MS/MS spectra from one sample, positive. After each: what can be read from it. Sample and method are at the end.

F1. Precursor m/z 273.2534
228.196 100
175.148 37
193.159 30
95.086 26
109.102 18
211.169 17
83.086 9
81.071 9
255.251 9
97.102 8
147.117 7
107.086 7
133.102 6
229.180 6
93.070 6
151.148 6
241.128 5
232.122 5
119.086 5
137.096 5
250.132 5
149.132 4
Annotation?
Losses from the precursor: C2H7N to 228.196. By mass alone: 97.102 C7H13+, 83.086 C6H11+. Ranked ion formulas (unconfirmed): C15H33N2O2+, score 0.28. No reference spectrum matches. Eluted at 5.0 min.

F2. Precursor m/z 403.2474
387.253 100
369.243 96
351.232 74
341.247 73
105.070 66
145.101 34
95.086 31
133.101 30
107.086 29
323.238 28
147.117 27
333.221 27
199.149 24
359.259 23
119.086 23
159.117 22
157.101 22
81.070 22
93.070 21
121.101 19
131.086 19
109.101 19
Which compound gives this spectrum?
The ion is C24H35O5+. Estimated probability 0.91. Eluted at 5.1 min.
Peak formulas, by exact mass: m/z 81.070 C6H9+ | m/z 93.070 C7H9+ | m/z 95.086 C7H11+ | m/z 105.070 C8H9+ | m/z 107.086 C8H11+ | m/z 109.101 C8H13+ | m/z 119.086 C9H11+ | m/z 131.086 C10H11+ | m/z 133.101 C10H13+ | m/z 145.101 C11H13+ | m/z 147.117 C11H15+ | m/z 157.101 C12H13+ | m/z 159.117 C12H15+ | m/z 199.149 C15H19+ | m/z 323.238 C23H31O+ | m/z 341.247 C23H33O2+ | m/z 359.259 C23H35O3+

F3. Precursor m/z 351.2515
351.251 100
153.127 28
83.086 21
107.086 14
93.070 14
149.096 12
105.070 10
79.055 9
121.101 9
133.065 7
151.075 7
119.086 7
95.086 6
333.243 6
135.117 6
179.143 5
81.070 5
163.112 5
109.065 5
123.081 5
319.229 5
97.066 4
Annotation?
Losses from the precursor: H2O to 333.243. Ranked ion formulas (unconfirmed): C21H35O4+, score 0.88. Under C21H35O4+: peaks explained: 333.243 C21H33O3+, 179.143 C12H19O+, 163.112 C11H15O+, 153.127 C10H17O+, 151.075 C9H11O2+, 149.096 C10H13O+, 133.065 C9H9O+, 123.081 C8H11O+, 119.086 C9H11+, 109.065 C7H9O+, 107.086 C8H11+, 105.070 C8H9+, 97.066 C6H9O+, 95.086 C7H11+, 93.070 C7H9+, 83.086 C6H11+, 81.070 C6H9+, 79.055 C6H7+. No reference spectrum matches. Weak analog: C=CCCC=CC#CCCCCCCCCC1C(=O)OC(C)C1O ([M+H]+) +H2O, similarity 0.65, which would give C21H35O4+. Eluted at 6.0 min.

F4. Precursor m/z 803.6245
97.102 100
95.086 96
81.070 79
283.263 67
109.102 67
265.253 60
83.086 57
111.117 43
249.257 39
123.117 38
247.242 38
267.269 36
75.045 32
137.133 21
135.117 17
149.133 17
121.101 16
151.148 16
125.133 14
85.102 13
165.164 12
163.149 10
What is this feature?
By mass alone: 165.164 C12H21+, 163.149 C12H19+, 151.148 C11H19+, 149.133 C11H17+, 137.133 C10H17+, 125.133 C9H17+, 123.117 C9H15+, 111.117 C8H15+, 109.102 C8H13+, 97.102 C7H13+, 95.086 C7H11+, 85.102 C6H13+, 83.086 C6H11+, 81.070 C6H9+, 75.045 C3H7O2+. No confident formula. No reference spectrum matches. Eluted at 6.7 min.

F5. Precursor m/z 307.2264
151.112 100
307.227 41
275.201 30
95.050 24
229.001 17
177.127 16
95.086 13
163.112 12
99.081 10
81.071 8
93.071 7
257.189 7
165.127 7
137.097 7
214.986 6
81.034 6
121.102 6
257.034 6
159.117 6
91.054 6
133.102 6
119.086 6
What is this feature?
C19H31O3+; most likely C19H30O3 as [M+H]+. No structure assigned. Estimated probability 0.74. Eluted at 6.7 min.
Possible structures for C19H30O3 [M+H]+ (probability): 0.14 CCC=CCC1C(=O)C=CC1CCCCCCCC(=O)OC | 0.08 methyl 9-(5-pentylfuran-2-yl)non-8-enoate, CCCCCc1ccc(C=CCCCCCCC(=O)OC)o1 | 0.78 other
Peak formulas, by exact mass: m/z 81.034 C5H5O+ | m/z 81.071 C6H9+ | m/z 91.054 C7H7+ | m/z 93.071 C7H9+ | m/z 95.050 C6H7O+ | m/z 95.086 C7H11+ | m/z 99.081 C6H11O+ | m/z 119.086 C9H11+ | m/z 133.102 C10H13+ | m/z 137.097 C9H13O+ | m/z 151.112 C10H15O+ | m/z 159.117 C12H15+ | m/z 163.112 C11H15O+ | m/z 165.127 C11H17O+ | m/z 177.127 C12H17O+ | m/z 275.201 C18H27O2+ | m/z 307.227 precursor

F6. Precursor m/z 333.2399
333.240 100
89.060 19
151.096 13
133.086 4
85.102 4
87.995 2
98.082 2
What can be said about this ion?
By mass alone: 133.086 C6H13O3+, 89.060 C4H9O2+, 85.102 C6H13+. Possible markers: 133.086 (polyethylene glycol unit), 89.060 (polyethylene glycol unit). No confident formula. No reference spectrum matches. Eluted at 7.0 min.

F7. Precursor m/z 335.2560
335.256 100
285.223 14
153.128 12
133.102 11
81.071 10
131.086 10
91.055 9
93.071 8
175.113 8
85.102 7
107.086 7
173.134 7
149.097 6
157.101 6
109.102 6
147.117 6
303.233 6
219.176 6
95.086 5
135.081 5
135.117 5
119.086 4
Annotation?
Best ion formula, uncertain: C19H36NaO3+. This ion alone may not settle the call. Estimated probability 0.90. Eluted at 7.2 min.
Peak formulas, by exact mass: m/z 81.071 C6H9+ | m/z 85.102 C6H13+ | m/z 91.055 C7H7+ | m/z 93.071 C7H9+ | m/z 95.086 C7H11+ | m/z 107.086 C8H11+ | m/z 109.102 C8H13+ | m/z 119.086 C9H11+ | m/z 131.086 C10H11+ | m/z 133.102 C10H13+ | m/z 135.081 C9H11O+ | m/z 147.117 C11H15+ | m/z 149.097 C10H13O+ | m/z 153.128 C10H17O+ | m/z 335.256 precursor

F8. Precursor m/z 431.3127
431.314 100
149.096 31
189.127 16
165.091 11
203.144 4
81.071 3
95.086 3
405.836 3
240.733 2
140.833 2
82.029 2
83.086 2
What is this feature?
Best ion formula, uncertain: C25H44NaO4+. This ion alone may not settle the call. Estimated probability 0.62. Eluted at 7.5 min.
Peak formulas, by exact mass: m/z 81.071 C6H9+ | m/z 83.086 C6H11+ | m/z 95.086 C7H11+ | m/z 149.096 C10H13O+ | m/z 165.091 C10H13O2+ | m/z 189.127 C13H17O+ | m/z 203.144 C14H19O+ | m/z 431.314 precursor

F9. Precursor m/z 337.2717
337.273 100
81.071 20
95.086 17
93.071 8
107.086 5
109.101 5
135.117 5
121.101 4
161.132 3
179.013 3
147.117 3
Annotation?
A weak lead: MG 18:2, C21H38O4, [M+H-H2O]+. Estimated probability 0.54. Eluted at 7.6 min.
Peak formulas, by exact mass: m/z 81.071 C6H9+ | m/z 93.071 C7H9+ | m/z 95.086 C7H11+ | m/z 107.086 C8H11+ | m/z 109.101 C8H13+ | m/z 147.117 C11H15+ | m/z 161.132 C12H17+ | m/z 337.273 precursor

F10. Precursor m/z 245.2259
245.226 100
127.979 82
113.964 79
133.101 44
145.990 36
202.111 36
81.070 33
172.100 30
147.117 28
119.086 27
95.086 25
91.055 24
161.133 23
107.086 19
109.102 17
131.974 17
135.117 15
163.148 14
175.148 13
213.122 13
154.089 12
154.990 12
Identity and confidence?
The ion is C18H29+. This ion alone may not settle the call. Eluted at 7.7 min.

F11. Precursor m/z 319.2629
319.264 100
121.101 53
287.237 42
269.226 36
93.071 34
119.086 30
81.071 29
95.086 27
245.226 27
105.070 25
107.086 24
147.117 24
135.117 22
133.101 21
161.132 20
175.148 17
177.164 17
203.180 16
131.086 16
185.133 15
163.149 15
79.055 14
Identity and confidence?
A weak lead: FA 20:4 methyl ester, C21H34O2, [M+H]+. Estimated probability 0.55. Eluted at 8.1 min.
Peak formulas, by exact mass: m/z 79.055 C6H7+ | m/z 81.071 C6H9+ | m/z 93.071 C7H9+ | m/z 95.086 C7H11+ | m/z 105.070 C8H9+ | m/z 107.086 C8H11+ | m/z 119.086 C9H11+ | m/z 131.086 C10H11+ | m/z 133.101 C10H13+ | m/z 147.117 C11H15+ | m/z 161.132 C12H17+ | m/z 163.149 C12H19+ | m/z 175.148 C13H19+ | m/z 177.164 C13H21+ | m/z 203.180 C15H23+ | m/z 245.226 C18H29+ | m/z 287.237 C20H31O+ | m/z 319.264 precursor

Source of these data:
Organism: Mus musculus
MS platform: Q Exactive
Preparation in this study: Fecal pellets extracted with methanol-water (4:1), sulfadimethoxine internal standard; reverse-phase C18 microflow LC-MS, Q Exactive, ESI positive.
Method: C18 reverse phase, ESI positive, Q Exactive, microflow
Time: day 19
Extract: methanol-water (4:1)
Treatment: iron-supplemented diet (0.6% Fe)
Health: healthy
Diet phase: returned to normal diet
Material: feces
Project: 09182020 Mouse diet study microflow
Keywords: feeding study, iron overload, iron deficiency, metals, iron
